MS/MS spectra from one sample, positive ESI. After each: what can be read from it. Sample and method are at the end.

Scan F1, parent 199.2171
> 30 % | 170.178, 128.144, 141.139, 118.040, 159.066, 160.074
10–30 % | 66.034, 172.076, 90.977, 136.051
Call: Fragments with one fitting formula: 141.139 C8H17N2+, 128.144 C8H18N+. Tentative formulas, best first: C12H27N2+ (43% of fragment height). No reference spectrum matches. Retention 450 s.

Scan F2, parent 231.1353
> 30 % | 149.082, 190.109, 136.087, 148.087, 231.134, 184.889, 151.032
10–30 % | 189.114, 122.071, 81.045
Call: Ion formula probably C11H15N6+. (p = 0.61). Retention 490 s.
Peak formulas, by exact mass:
  231.134 C11H15N6+ (precursor)
  190.109 C9H12N5+ loss of C2H3N
  189.114 C10H13N4+ loss of CH2N2
  149.082 C7H9N4+ loss of C4H6N2
  148.087 C8H10N3+ loss of C3H5N3
  136.087 C7H10N3+ loss of C4H5N3
  122.071 C6H8N3+
  81.045 C4H5N2+

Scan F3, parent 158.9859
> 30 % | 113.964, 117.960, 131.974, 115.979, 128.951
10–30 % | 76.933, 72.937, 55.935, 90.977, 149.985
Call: Likely inorganic or metal-containing ion. (p = 0.80). Retention 500 s.

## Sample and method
Mass spectrometer: Q Exactive
Run type: blank
Project: Mice GI lumen contents
Keywords: Metabolomics, Mice, Mice GI contents
